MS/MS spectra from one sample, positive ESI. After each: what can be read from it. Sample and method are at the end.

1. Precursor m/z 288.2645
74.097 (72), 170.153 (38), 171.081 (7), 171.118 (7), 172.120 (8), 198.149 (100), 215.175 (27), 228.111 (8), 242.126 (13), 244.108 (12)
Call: Low-mass fragments fit 74.097 C4H12N+. tR 4.0 min.

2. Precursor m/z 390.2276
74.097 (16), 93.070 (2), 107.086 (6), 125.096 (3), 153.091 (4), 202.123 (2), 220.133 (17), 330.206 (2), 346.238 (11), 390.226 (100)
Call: Mass differences fit CO2 to 346.238, C2H4O2 to 330.206. Low-mass fragments fit 125.096 C8H13O+, 107.086 C8H11+, 93.070 C7H9+, 74.097 C4H12N+. tR 4.0 min.

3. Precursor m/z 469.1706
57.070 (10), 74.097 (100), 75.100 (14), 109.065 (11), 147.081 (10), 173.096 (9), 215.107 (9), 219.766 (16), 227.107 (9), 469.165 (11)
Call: Low-mass fragments fit 173.096 C12H13O+, 109.065 C7H9O+, 74.097 C4H12N+, 57.070 C4H9+. tR 4.0 min.

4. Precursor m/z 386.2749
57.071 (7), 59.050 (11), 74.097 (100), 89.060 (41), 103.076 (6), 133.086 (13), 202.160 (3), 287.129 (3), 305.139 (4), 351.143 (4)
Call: Ion formula probably C17H40NO8+. tR 4.0 min.
Assigned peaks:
m/z 133.086 C6H13O3+
m/z 103.076 C5H11O2+
m/z 89.060 C4H9O2+
m/z 59.050 C3H7O+
m/z 57.071 C4H9+

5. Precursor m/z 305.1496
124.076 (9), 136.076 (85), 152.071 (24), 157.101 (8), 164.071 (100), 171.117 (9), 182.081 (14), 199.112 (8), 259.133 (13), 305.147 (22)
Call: Ion formula probably C16H21N2O4+. The call may need more than this one scan. tR 4.1 min.
Assigned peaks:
m/z 199.112 C14H15O+
m/z 182.081 C9H12NO3+
m/z 171.117 C13H15+
m/z 164.071 C9H10NO2+
m/z 157.101 C12H13+
m/z 152.071 C8H10NO2+
m/z 136.076 C8H10NO+
m/z 124.076 C7H10NO+

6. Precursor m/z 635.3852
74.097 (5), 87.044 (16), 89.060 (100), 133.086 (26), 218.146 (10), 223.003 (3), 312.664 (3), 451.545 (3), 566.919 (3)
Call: [M+H]+ of C28H58O15, probably HO-PEG14-OH, OCCOCCOCCOCCOCCOCCOCCOCCOCCOCCOCCOCCOCCOCCO. Likely class: Organooxygen compounds. tR 4.1 min.
Candidates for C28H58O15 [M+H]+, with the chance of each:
HO-PEG14-OH, OCCOCCOCCOCCOCCOCCOCCOCCOCCOCCOCCOCCOCCOCCO: 81%
none of these: 19%
Assigned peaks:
m/z 133.086 C6H13O3+
m/z 89.060 C4H9O2+
m/z 87.044 C4H7O2+

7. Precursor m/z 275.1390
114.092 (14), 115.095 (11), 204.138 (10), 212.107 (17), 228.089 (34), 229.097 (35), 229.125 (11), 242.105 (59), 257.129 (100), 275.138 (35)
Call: Ion C15H19N2O3+, likely [M+H]+ of C15H18N2O3; structure open. tR 4.1 min.
Assigned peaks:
m/z 275.138 C15H19N2O3+ (precursor)
m/z 257.129 C15H17N2O2+ (loss of H2O)
m/z 242.105 C14H14N2O2+•
m/z 228.089 C13H12N2O2+•
m/z 212.107 C14H14NO+ (loss of CH5NO2)
m/z 204.138 C13H18NO+ (loss of C2HNO2)
m/z 114.092 C6H12NO+

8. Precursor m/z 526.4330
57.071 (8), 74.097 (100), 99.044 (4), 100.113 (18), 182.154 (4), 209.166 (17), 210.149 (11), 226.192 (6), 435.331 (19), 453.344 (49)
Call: Low-mass fragments fit 100.113 C6H14N+, 74.097 C4H12N+. tR 4.1 min.

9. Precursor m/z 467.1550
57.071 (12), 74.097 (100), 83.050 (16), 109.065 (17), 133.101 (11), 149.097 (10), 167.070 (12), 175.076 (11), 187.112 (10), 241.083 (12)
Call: Low-mass fragments fit 149.097 C10H13O+, 133.101 C10H13+, 109.065 C7H9O+, 83.050 C5H7O+, 74.097 C4H12N+. tR 4.1 min.

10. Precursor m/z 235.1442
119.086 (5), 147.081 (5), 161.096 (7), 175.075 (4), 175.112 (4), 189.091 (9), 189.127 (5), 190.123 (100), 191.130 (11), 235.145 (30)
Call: Ion C13H19N2O2+, likely [M+H]+ of C13H18N2O2; structure open. tR 4.2 min.
Assigned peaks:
m/z 235.145 C13H19N2O2+ (precursor)
m/z 191.130 C12H17NO+•
m/z 190.123 C12H16NO+ (loss of CH3NO)
m/z 189.091 C12H13O2+ (loss of CH6N2)
m/z 175.112 C12H15O+ (loss of CH4N2O)
m/z 175.075 C11H11O2+ (loss of C2H8N2)
m/z 161.096 C11H13O+ (loss of C2H6N2O)
m/z 147.081 C10H11O+ (loss of C3H8N2O)
m/z 119.086 C9H11+

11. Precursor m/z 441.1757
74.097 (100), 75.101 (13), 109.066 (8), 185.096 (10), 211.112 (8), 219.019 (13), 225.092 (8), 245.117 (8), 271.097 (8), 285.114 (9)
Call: Ion formula probably C21H29O10+. This ion alone may not settle the call. Some main peaks are unassigned, so the spectrum may be mixed. tR 4.2 min.

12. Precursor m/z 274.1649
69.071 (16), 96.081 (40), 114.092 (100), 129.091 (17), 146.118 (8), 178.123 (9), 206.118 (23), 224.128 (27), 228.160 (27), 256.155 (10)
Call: Tentatively 6-[(6-methoxy-6-oxohexyl)amino]-6-oxohexanoic acid, COC(=O)CCCCCNC(=O)CCCCC(=O)O (C13H23NO5, [M+H]+). Likely class: Fatty Acyls. tR 4.2 min.
Candidates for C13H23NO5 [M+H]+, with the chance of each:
6-[(6-methoxy-6-oxohexyl)amino]-6-oxohexanoic acid, COC(=O)CCCCCNC(=O)CCCCC(=O)O: 67%
none of these: 33%
Assigned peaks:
m/z 256.155 C13H22NO4+ (loss of H2O)
m/z 228.160 C12H22NO3+ (loss of CH2O2)
m/z 224.128 C12H18NO3+ (loss of CH6O2)
m/z 206.118 C12H16NO2+ (loss of CH8O3)
m/z 178.123 C11H16NO+ (loss of C2H8O4)
m/z 146.118 C7H16NO2+
m/z 129.091 C7H13O2+
m/z 114.092 C6H12NO+
m/z 96.081 C6H10N+
m/z 69.071 C5H9+

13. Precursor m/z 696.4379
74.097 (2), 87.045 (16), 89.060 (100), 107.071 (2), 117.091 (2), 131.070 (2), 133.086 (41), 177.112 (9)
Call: [M+NH4]+ of C30H62O16, probably HO-PEG15-OH, OCCOCCOCCOCCOCCOCCOCCOCCOCCOCCOCCOCCOCCOCCOCCO. Likely class: Organooxygen compounds. tR 4.2 min.
Candidates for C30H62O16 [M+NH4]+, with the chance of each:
HO-PEG15-OH, OCCOCCOCCOCCOCCOCCOCCOCCOCCOCCOCCOCCOCCOCCOCCO: 89%
none of these: 11%
Assigned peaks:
m/z 177.112 C8H17O4+
m/z 133.086 C6H13O3+
m/z 89.060 C4H9O2+
m/z 87.045 C4H7O2+

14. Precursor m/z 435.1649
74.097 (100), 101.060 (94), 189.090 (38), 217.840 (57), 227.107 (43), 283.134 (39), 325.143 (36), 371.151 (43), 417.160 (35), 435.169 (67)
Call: Ion formula probably C22H27O9+. tR 4.2 min.
Assigned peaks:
m/z 435.169 C22H27O9+ (precursor)
m/z 371.151 C21H23O6+ (loss of CH2O2 + H2O)
m/z 283.134 C18H19O3+
m/z 227.107 C15H15O2+
m/z 101.060 C5H9O2+

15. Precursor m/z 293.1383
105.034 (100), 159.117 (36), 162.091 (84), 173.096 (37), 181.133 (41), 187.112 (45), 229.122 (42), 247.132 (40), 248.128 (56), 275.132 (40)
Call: Mass differences fit CH2O2 + H2O to 229.122. Low-mass fragments fit 173.096 C12H13O+. tR 4.2 min.

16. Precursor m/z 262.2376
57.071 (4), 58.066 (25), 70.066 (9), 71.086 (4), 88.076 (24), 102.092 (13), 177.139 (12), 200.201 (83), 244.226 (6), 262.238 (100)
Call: Tentatively 2-[2-(2-hydroxyethoxy)ethyl-octylamino]ethanol, CCCCCCCCN(CCO)CCOCCO (C14H31NO3, [M+H]+). Likely class: Organonitrogen compounds. tR 4.2 min.
Candidates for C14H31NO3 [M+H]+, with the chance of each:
2-[2-(2-hydroxyethoxy)ethyl-octylamino]ethanol, CCCCCCCCN(CCO)CCOCCO: 66%
none of these: 34%
Assigned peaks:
m/z 262.238 C14H32NO3+ (precursor)
m/z 200.201 C12H26NO+ (loss of C2H6O2)
m/z 102.092 C5H12NO+
m/z 88.076 C4H10NO+
m/z 71.086 C5H11+
m/z 70.066 C4H8N+
m/z 58.066 C3H8N+
m/z 57.071 C4H9+

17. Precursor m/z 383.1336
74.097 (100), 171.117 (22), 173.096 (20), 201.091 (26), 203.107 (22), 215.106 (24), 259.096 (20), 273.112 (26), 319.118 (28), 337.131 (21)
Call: Ion C18H23O9+, likely [M+H]+ of C18H22O9; structure open. tR 4.2 min.
Assigned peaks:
m/z 319.118 C17H19O6+ (loss of CH2O2 + H2O)
m/z 273.112 C16H17O4+
m/z 259.096 C15H15O4+
m/z 203.107 C13H15O2+
m/z 201.091 C13H13O2+
m/z 173.096 C12H13O+
m/z 171.117 C13H15+

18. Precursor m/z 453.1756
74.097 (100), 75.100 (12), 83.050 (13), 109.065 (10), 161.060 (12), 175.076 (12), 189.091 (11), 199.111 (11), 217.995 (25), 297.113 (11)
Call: Ion formula probably C22H29O10+. This ion alone may not settle the call. Some main peaks are unassigned, so the spectrum may be mixed. tR 4.2 min.

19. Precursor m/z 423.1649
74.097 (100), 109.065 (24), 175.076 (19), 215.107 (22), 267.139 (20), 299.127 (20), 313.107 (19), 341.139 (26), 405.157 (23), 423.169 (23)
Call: Ion formula probably C21H27O9+. tR 4.3 min.
Assigned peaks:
m/z 423.169 C21H27O9+ (precursor)
m/z 341.139 C20H21O5+ (loss of CH6O4)
m/z 313.107 C18H17O5+
m/z 267.139 C18H19O2+
m/z 215.107 C14H15O2+
m/z 175.076 C11H11O2+
m/z 109.065 C7H9O+

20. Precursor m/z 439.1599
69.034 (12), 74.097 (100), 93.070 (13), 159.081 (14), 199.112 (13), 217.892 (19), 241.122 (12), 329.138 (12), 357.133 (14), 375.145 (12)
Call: Ion formula probably C21H27O10+. tR 4.3 min.

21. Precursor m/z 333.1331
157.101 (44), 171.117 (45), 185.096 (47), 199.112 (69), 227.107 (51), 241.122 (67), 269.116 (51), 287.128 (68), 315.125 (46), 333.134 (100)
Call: Ion C18H21O6+, likely [M+H]+ of C18H20O6; structure open. tR 4.3 min.
Assigned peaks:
m/z 333.134 C18H21O6+ (precursor)
m/z 287.128 C17H19O4+ (loss of CH2O2)
m/z 227.107 C15H15O2+
m/z 199.112 C14H15O+
m/z 185.096 C13H13O+
m/z 171.117 C13H15+
m/z 157.101 C12H13+

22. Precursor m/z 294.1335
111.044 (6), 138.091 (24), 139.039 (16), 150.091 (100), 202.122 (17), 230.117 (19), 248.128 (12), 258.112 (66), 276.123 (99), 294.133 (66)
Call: Ion C15H20NO5+, likely [M+H]+ of C15H19NO5; structure open. tR 4.3 min.
Assigned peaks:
m/z 294.133 C15H20NO5+ (precursor)
m/z 276.123 C15H18NO4+ (loss of H2O)
m/z 258.112 C15H16NO3+ (loss of 2 H2O)
m/z 248.128 C14H18NO3+ (loss of CH2O2)
m/z 230.117 C14H16NO2+ (loss of CH2O2 + H2O)
m/z 202.122 C13H16NO+ (loss of C2H4O4)
m/z 150.091 C9H12NO+
m/z 139.039 C7H7O3+
m/z 138.091 C8H12NO+
m/z 111.044 C6H7O2+

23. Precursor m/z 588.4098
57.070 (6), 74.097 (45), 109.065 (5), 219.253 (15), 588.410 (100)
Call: Tentatively O=C1CCCCCNC(=O)CCCCCNC(=O)CCCCCNC(=O)CCCCCNC(=O)CCCCCN1 (C30H55N5O5, [M+Na]+). This ion alone may not settle the call. tR 4.3 min.
Assigned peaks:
m/z 588.410 C30H55N5NaO5+ (precursor)
m/z 109.065 C7H9O+
m/z 74.097 C4H12N+
m/z 57.070 C4H9+

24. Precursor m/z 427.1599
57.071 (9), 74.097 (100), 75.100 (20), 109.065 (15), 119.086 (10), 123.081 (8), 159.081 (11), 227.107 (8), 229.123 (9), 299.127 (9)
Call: The ion is C20H27O10+. This ion alone may not settle the call. Some main peaks are unassigned, so the spectrum may be mixed. tR 4.3 min.

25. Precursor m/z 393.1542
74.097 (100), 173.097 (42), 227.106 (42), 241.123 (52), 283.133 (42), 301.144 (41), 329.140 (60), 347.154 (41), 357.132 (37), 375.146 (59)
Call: Mass differences fit H2O to 375.146, CH2O2 + H2O to 329.140. Low-mass fragments fit 74.097 C4H12N+. tR 4.3 min.

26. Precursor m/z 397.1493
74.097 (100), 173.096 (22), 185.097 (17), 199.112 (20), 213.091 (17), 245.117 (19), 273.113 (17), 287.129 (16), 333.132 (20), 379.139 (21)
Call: Ion C19H25O9+, likely [M+H]+ of C19H24O9; structure open. tR 4.3 min.
Assigned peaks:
m/z 287.129 C17H19O4+
m/z 273.113 C16H17O4+
m/z 245.117 C15H17O3+
m/z 213.091 C14H13O2+
m/z 199.112 C14H15O+
m/z 185.097 C13H13O+
m/z 173.096 C12H13O+

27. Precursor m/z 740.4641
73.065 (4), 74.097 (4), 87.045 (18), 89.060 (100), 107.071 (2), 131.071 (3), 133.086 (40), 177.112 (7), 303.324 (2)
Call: [M+NH4]+ of C32H66O17, probably HO-PEG16-OH, OCCOCCOCCOCCOCCOCCOCCOCCOCCOCCOCCOCCOCCOCCOCCOCCO. Likely class: Organooxygen compounds. tR 4.3 min.
Candidates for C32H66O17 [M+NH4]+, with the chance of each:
HO-PEG16-OH, OCCOCCOCCOCCOCCOCCOCCOCCOCCOCCOCCOCCOCCOCCOCCOCCO: 84%
none of these: 16%
Assigned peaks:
m/z 177.112 C8H17O4+
m/z 133.086 C6H13O3+
m/z 89.060 C4H9O2+
m/z 87.045 C4H7O2+

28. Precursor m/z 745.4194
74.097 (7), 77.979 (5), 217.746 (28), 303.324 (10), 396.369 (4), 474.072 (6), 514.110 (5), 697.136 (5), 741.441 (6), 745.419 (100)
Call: Ion formula probably C32H66NaO17+. This ion alone may not settle the call. tR 4.3 min.

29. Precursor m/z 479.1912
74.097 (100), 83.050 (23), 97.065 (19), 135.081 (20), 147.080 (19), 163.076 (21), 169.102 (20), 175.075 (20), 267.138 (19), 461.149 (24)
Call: Ion formula probably C24H31O10+. tR 4.4 min.
Assigned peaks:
m/z 267.138 C18H19O2+
m/z 175.075 C11H11O2+
m/z 169.102 C13H13+
m/z 163.076 C10H11O2+
m/z 147.080 C10H11O+
m/z 135.081 C9H11O+
m/z 97.065 C6H9O+
m/z 83.050 C5H7O+

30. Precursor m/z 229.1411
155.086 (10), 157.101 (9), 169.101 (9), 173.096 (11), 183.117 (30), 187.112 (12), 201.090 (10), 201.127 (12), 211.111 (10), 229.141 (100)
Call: The ion is C10H22NaO4+. This ion alone may not settle the call. tR 4.4 min.

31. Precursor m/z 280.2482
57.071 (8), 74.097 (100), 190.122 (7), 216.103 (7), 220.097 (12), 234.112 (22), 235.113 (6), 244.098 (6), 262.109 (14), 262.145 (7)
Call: Low-mass fragments fit 74.097 C4H12N+. tR 4.4 min.

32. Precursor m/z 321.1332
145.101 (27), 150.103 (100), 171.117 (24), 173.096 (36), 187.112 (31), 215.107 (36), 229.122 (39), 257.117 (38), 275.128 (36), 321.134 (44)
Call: Ion C17H21O6+, likely [M+H]+ of C17H20O6; structure open. tR 4.4 min.
Assigned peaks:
m/z 321.134 C17H21O6+ (precursor)
m/z 275.128 C16H19O4+ (loss of CH2O2)
m/z 257.117 C16H17O3+ (loss of CH2O2 + H2O)
m/z 229.122 C15H17O2+ (loss of C2H4O4)
m/z 215.107 C14H15O2+
m/z 187.112 C13H15O+
m/z 173.096 C12H13O+
m/z 171.117 C13H15+
m/z 145.101 C11H13+

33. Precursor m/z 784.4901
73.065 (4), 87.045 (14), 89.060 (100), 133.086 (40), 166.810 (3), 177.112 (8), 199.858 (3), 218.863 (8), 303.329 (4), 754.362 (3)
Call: [M+NH4]+ of C34H70O18, probably HO-PEG17-OH, OCCOCCOCCOCCOCCOCCOCCOCCOCCOCCOCCOCCOCCOCCOCCOCCOCCO. Likely class: Organooxygen compounds. tR 4.5 min.
Candidates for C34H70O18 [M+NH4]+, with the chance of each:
HO-PEG17-OH, OCCOCCOCCOCCOCCOCCOCCOCCOCCOCCOCCOCCOCCOCCOCCOCCOCCO: 85%
none of these: 15%
Assigned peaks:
m/z 177.112 C8H17O4+
m/z 133.086 C6H13O3+
m/z 89.060 C4H9O2+
m/z 87.045 C4H7O2+
m/z 73.065 C4H9O+

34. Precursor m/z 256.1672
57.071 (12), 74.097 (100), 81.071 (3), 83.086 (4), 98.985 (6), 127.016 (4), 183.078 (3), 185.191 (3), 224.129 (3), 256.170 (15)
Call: Ion formula probably C17H22NO+. tR 4.5 min.
Assigned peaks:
m/z 256.170 C17H22NO+ (precursor)
m/z 74.097 C4H12N+
m/z 57.071 C4H9+

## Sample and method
Source given for the study: environmental samples
Mass spectrometer: Q Exactive HF
Preparation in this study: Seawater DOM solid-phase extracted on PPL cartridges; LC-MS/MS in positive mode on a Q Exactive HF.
Extract: PPL solid-phase extraction
Material: seawater dissolved organic matter
Method: LC-MS/MS positive mode, Q Exactive HF
Setting: ocean cast 12
Title: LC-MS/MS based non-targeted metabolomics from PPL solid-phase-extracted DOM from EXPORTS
Keywords: DOM, LC-MS/MS
